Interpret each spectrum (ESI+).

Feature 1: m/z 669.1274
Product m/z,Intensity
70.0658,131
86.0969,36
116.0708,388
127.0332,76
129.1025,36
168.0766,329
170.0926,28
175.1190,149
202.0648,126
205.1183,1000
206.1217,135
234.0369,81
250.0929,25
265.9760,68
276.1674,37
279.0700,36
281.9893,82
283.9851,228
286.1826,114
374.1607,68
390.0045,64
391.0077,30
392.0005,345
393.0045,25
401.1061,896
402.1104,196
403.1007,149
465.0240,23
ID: Fragments with one fitting formula: 116.0708 C5H10NO2+, 70.0658 C4H8N+. No confident formula. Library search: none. tR 59 s.

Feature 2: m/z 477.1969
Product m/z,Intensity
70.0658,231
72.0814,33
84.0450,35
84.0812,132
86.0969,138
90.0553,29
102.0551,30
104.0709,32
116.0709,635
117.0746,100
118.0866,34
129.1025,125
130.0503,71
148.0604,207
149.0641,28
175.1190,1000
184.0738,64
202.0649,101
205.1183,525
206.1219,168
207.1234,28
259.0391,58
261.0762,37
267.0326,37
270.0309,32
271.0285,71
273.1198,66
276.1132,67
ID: Fragments with one fitting formula: 130.0503 C5H8NO3+, 129.1025 C6H13N2O+, 116.0709 C5H10NO2+, 86.0969 C5H12N+, 84.0812 C5H10N+, 70.0658 C4H8N+. Often a marker: 70.0658 (proline immonium); isomers are possible. No confident formula. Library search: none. tR 64 s.

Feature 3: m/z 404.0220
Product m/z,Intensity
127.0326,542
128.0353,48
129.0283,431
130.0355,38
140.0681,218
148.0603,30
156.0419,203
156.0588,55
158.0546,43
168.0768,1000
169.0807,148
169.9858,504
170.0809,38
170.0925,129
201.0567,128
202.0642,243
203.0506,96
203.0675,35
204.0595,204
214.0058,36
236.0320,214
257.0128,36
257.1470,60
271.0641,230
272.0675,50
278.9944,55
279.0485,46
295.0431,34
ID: Fragments with one fitting formula: 170.0925 C7H12N3O2+, 168.0768 C7H10N3O2+. No confident formula. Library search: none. tR 49 s.

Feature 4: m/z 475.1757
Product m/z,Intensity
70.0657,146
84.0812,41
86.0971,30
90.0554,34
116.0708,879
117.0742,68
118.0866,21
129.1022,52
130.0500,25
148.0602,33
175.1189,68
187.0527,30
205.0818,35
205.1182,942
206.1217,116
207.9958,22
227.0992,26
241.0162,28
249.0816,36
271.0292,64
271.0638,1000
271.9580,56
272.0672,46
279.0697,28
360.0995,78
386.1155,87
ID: Fragments with one fitting formula: 116.0708 C5H10NO2+, 70.0657 C4H8N+. No confident formula. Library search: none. tR 55 s.

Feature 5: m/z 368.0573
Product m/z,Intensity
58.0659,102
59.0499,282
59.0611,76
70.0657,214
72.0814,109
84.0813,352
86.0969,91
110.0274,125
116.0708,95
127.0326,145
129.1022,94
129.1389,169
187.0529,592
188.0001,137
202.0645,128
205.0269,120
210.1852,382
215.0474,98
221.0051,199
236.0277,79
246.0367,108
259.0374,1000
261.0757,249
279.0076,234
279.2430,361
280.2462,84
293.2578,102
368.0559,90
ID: Fragments with one fitting formula: 129.1389 C7H17N2+, 116.0708 C5H10NO2+, 86.0969 C5H12N+, 84.0813 C5H10N+, 72.0814 C4H10N+, 70.0657 C4H8N+, 59.0611 C2H7N2+, 59.0499 C3H7O+, 58.0659 C3H8N+. Often a marker: 84.0813 (lysine or pipecolate immonium), 70.0657 (proline immonium); isomers are possible. No confident formula. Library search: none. tR 57 s.

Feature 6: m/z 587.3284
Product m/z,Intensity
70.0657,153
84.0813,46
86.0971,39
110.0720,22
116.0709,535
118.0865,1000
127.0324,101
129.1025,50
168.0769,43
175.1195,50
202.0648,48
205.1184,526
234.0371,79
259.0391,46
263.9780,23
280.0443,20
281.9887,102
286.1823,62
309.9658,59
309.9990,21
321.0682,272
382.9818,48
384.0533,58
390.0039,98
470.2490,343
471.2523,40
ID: Fragments with one fitting formula: 129.1025 C6H13N2O+, 118.0865 C5H12NO2+, 116.0709 C5H10NO2+, 70.0657 C4H8N+. Often a marker: 70.0657 (proline immonium); isomers are possible. No confident formula. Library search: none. tR 56 s.

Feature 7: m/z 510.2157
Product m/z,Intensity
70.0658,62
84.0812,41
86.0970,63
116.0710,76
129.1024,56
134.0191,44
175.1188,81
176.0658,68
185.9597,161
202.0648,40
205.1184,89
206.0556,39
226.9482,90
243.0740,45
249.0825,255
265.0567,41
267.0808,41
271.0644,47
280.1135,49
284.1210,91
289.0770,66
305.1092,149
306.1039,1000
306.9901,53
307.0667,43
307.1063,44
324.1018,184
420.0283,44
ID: Fragments with one fitting formula: 129.1024 C6H13N2O+, 116.0710 C5H10NO2+, 86.0970 C5H12N+, 70.0658 C4H8N+. No confident formula. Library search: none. tR 53 s.

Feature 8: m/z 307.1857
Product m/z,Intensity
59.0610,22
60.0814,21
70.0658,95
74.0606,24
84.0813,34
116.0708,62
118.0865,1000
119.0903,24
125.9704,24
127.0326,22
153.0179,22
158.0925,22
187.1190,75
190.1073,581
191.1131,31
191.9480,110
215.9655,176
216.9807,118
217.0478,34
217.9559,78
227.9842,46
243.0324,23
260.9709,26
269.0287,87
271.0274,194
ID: Fragments with one fitting formula: 118.0865 C5H12NO2+, 116.0708 C5H10NO2+, 70.0658 C4H8N+. No confident formula. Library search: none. tR 63 s.

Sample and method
Source: Bathymodiolus childressi
Mass spectrometer: Q Exactive
Preparation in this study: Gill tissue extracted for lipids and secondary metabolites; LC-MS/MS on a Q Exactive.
Sample metadata: material: gill tissue
Dataset: Bathymodiolus comp
MassIVE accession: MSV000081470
